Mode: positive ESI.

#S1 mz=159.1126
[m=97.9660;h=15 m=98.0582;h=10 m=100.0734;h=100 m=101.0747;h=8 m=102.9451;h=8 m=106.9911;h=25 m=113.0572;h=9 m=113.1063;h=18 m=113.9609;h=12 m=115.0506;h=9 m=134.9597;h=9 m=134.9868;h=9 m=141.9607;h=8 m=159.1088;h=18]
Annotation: Ion C7H15N2O2+, likely [M+H]+ of C7H14N2O2; structure open. Much of the strong signal is not assigned to this ion. Elutes at 0.7 min.

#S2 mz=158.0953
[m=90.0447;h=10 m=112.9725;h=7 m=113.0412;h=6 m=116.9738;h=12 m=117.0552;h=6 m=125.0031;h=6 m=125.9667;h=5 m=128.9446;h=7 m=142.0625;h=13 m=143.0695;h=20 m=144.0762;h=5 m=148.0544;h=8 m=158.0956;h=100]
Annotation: Composition C11H12N+; not identified further. A better scan would help confirm this. Elutes at 2.2 min.

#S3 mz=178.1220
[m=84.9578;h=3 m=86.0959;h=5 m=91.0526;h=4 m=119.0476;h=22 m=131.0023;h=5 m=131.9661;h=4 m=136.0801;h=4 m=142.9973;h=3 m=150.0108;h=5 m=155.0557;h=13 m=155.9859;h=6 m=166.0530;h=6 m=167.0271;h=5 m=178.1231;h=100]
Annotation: Mass differences fit C3H9N to 119.0476. By mass alone: 86.0959 C5H12N+. Possible markers: 86.0959 (leucine or isoleucine immonium). No confident formula. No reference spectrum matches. Elutes at 2.0 min.

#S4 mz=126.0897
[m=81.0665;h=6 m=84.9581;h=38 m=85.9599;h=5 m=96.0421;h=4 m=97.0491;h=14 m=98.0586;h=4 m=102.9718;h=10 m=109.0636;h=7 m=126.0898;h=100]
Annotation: Ion C7H12NO+, likely [M+H]+ of C7H11NO; structure open. Elutes at 2.4 min.

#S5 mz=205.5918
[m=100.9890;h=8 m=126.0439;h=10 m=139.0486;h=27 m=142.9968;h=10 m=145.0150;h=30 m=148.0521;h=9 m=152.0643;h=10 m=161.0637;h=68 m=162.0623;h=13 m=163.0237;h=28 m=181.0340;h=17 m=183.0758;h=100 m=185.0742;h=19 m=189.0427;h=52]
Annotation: No confident formula. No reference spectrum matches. Elutes at 2.5 min.

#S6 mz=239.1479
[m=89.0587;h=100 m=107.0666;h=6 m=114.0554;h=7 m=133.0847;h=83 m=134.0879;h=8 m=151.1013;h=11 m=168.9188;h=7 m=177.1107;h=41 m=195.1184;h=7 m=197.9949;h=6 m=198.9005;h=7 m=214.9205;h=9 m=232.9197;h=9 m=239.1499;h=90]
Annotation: By mass alone: 89.0587 C4H9O2+. Possible markers: 89.0587 (polyethylene glycol unit). Candidate ion formulas, none certain: C10H23O6+ 0.27. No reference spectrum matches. Elutes at 1.8 min.

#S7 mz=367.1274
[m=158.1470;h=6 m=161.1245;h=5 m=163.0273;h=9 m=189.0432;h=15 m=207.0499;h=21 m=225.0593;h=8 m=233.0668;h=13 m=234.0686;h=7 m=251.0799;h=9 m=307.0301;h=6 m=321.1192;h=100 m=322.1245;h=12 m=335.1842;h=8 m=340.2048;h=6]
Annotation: Ion formula probably C20H19N2O5+. A better scan would help confirm this. Confidence 0.81. Elutes at 2.2 min.
Fragment ions: m/z 251.0799 C15H11N2O2+ | m/z 321.1192 C19H17N2O3+

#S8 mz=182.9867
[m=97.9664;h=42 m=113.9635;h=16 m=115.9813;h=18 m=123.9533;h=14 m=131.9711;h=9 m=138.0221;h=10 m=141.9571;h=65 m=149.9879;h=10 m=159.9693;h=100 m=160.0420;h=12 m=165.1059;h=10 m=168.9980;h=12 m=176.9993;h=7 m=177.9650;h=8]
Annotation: Reads as inorganic or metal-containing ion. Confidence 0.80. Elutes at 1.1 min.

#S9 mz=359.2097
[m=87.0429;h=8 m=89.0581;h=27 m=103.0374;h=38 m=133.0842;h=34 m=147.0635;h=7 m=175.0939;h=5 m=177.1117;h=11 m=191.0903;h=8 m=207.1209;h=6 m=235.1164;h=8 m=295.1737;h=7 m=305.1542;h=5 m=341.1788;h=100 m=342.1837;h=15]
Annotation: Likely magnesium adduct ion: MgC17H35O4S+. Confidence 0.81. Elutes at 2.4 min.

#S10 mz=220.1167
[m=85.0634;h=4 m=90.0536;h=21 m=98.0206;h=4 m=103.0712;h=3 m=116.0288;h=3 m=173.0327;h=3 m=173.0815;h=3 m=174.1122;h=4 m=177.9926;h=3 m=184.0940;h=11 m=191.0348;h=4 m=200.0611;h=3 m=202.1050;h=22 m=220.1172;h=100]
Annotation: Likely pantothenic acid, CC(C)(CO)C(O)C(=O)NCCC(=O)O (C9H17NO5, [M+H]+). Likely class: Organooxygen compounds. A better scan would help confirm this. Confidence 0.85. Elutes at 0.8 min.
Fragment ions: m/z 85.0634 C5H9O+ | m/z 90.0536 C3H8NO2+ | m/z 174.1122 C8H16NO3+ | m/z 184.0940 C9H14NO3+ | m/z 202.1050 C9H16NO4+ | m/z 220.1172 C9H18NO5+ precursor
Structure candidates for C9H17NO5 [M+H]+, most likely first: pantothenic acid, CC(C)(CO)C(O)C(=O)NCCC(=O)O: 85% | other: 15%

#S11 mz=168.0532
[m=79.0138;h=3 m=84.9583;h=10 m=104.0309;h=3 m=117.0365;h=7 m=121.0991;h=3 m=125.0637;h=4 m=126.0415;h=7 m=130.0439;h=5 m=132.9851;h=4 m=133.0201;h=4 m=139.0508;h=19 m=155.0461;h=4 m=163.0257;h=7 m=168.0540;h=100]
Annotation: Mass differences fit C2H2O to 126.0415. No confident formula. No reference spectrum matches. Elutes at 2.2 min.

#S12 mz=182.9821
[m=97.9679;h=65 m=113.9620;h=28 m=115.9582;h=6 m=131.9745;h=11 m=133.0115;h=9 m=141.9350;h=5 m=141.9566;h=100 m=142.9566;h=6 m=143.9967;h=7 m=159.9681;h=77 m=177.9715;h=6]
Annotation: Reads as inorganic or metal-containing ion. Confidence 0.80. Elutes at 1.4 min.

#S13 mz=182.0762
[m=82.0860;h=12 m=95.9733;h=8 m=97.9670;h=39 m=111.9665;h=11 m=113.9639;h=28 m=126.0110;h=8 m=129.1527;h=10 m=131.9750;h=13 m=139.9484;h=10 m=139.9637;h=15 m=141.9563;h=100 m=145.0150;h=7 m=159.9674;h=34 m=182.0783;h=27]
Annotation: Reads as inorganic or metal-containing ion. Confidence 0.80. Elutes at 1.4 min.

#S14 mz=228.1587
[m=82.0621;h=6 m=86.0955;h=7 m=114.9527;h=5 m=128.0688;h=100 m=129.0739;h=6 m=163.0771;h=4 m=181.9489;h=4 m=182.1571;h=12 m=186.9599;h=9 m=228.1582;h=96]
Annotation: Ion C12H22NO3+, likely [M+H]+ of C12H21NO3; structure open. A better scan would help confirm this. Confidence 0.82. Elutes at 1.9 min.
Fragment ions: m/z 86.0955 C5H12N+ | m/z 128.0688 C6H10NO2+ | m/z 228.1582 C12H22NO3+ precursor

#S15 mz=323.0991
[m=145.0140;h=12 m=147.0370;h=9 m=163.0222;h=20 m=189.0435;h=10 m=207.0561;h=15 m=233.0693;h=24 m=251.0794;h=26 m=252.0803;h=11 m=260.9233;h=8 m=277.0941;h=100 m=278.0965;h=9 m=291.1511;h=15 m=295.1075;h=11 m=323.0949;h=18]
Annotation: Reads as metal adduct ion. Confidence 0.51. Elutes at 1.8 min.

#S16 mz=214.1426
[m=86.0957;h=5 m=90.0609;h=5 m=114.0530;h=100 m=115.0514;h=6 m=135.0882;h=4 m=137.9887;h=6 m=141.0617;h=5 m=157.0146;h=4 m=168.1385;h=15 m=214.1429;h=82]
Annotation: Ion formula probably C11H20NO3+. Confidence 0.78. Elutes at 1.0 min.
Fragment ions: m/z 86.0957 C5H12N+ | m/z 114.0530 C5H8NO2+ | m/z 214.1429 C11H20NO3+ precursor

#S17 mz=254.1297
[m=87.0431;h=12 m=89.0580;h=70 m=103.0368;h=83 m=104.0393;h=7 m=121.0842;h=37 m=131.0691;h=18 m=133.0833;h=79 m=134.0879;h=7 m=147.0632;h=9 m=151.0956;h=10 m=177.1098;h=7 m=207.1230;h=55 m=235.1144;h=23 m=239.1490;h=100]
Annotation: No confident formula. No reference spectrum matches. Elutes at 1.8 min.

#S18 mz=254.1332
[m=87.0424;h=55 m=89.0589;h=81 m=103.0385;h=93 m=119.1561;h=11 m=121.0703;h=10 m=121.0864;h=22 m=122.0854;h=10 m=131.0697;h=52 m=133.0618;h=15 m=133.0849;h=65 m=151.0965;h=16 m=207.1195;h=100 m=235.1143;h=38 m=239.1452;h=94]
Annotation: Likely magnesium adduct ion: MgC8H21N3O3Na+. Confidence 0.52. Elutes at 1.8 min.

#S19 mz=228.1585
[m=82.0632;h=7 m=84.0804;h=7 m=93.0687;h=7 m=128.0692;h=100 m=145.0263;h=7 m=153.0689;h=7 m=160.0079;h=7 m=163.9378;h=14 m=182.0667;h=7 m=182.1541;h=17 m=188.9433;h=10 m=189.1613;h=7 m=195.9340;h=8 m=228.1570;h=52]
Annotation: Ion C12H22NO3+, likely [M+H]+ of C12H21NO3; structure open. Likely class: Carboxylic acids and derivatives. A better scan would help confirm this. Confidence 0.77. Elutes at 2.3 min.
Fragment ions: m/z 82.0632 C5H8N+ | m/z 84.0804 C5H10N+ | m/z 93.0687 C7H9+ | m/z 128.0692 C6H10NO2+ | m/z 228.1570 C12H22NO3+ precursor

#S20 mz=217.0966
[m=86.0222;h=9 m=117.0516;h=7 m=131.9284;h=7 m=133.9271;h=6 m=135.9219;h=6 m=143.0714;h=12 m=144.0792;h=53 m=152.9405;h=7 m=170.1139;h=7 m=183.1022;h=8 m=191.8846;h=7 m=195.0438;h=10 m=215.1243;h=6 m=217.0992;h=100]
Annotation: Candidate ion formulas, none certain: C12H13N2O2+ 0.50. The first would be C12H12N2O2 as [M+H]+. Assuming C12H13N2O2+: fragments: 144.0792 C10H10N+, 86.0222 C3H4NO2+. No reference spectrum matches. Elutes at 2.1 min.

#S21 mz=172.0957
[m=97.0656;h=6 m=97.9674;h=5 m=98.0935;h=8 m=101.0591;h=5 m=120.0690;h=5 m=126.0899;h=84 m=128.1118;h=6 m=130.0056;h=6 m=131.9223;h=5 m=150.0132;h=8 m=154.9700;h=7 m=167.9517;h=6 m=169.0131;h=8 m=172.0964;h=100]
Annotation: Tentatively Levetiracetam acid, CCC(C(=O)O)N1CCCC1=O (C8H13NO3, [M+H]+). Likely class: Carboxylic acids and derivatives. Confidence 0.52. Elutes at 2.2 min.
Fragment ions: m/z 101.0591 C5H9O2+ | m/z 126.0899 C7H12NO+ | m/z 172.0964 C8H14NO3+ precursor
Structure candidates for C8H13NO3 [M+H]+, most likely first: Levetiracetam acid, CCC(C(=O)O)N1CCCC1=O: 52% | other: 48%

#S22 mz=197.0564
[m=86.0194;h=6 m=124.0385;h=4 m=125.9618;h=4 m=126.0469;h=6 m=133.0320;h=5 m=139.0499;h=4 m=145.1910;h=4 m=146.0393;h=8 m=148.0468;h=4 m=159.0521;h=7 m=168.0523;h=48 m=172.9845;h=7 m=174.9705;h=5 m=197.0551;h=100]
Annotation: Ion formula probably C11H10NaO2+. Another ion of the same compound would help confirm this. Confidence 0.73. Elutes at 2.4 min.

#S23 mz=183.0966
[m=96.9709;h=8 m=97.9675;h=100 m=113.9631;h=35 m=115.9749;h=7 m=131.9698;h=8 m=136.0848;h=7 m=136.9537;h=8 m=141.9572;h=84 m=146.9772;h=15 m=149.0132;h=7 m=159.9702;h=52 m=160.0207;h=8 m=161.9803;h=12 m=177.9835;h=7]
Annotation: Reads as inorganic or metal-containing ion. Confidence 0.80. Elutes at 1.5 min.

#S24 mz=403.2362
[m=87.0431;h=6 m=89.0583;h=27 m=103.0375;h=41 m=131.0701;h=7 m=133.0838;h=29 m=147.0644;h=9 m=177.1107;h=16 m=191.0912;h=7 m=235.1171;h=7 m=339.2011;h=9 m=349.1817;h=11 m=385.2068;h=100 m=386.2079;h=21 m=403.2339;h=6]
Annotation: Likely magnesium adduct ion: MgC14H36N4O6Na+. Confidence 0.73. Elutes at 2.5 min.

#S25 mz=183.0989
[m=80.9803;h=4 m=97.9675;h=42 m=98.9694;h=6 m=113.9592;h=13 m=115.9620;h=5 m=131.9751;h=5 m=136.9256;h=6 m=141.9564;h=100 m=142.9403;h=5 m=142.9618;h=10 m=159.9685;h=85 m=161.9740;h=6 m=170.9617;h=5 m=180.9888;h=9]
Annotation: Reads as inorganic or metal-containing ion. Confidence 0.80. Elutes at 1.5 min.

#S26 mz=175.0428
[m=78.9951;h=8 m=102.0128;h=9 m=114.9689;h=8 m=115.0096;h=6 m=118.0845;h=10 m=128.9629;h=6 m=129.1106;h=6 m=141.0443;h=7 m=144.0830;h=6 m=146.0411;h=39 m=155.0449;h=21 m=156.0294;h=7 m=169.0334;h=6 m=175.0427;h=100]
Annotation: No confident formula. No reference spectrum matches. Elutes at 2.2 min.

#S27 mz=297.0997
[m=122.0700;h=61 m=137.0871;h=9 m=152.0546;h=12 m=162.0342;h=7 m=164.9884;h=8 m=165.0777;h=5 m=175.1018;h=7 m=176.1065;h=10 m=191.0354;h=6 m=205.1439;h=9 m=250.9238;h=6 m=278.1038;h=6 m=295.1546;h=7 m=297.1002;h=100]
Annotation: Ion formula probably C12H17N4O3S+. A better scan would help confirm this. Confidence 0.75. Elutes at 0.6 min.
Fragment ions: m/z 122.0700 C6H8N3+ | m/z 165.0777 C4H13N4OS+ | m/z 176.1065 C11H14NO+ | m/z 191.0354 C8H7N4S+ | m/z 205.1439 C11H17N4+ | m/z 297.1002 C12H17N4O3S+ precursor

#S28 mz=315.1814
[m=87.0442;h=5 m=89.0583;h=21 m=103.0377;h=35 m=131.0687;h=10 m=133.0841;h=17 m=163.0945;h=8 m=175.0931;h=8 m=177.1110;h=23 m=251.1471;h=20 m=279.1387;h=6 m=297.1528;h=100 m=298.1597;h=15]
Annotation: Likely magnesium adduct ion: MgC15H31O3S+. Confidence 0.50. Elutes at 2.2 min.

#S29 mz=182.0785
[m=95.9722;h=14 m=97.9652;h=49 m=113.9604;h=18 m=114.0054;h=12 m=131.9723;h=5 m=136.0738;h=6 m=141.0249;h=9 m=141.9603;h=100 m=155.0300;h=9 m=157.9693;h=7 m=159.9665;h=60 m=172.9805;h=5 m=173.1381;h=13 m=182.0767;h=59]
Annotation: Reads as inorganic or metal-containing ion. Confidence 0.80. Elutes at 0.7 min.

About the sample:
Source: Homo sapiens
Mass spectrometer: maXis
Preparation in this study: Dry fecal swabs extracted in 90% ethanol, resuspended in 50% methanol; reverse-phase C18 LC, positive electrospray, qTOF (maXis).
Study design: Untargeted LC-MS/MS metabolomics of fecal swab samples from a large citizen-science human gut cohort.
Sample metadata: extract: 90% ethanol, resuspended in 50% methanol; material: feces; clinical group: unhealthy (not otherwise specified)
Data set: AmericanGut3K dataset
Accession: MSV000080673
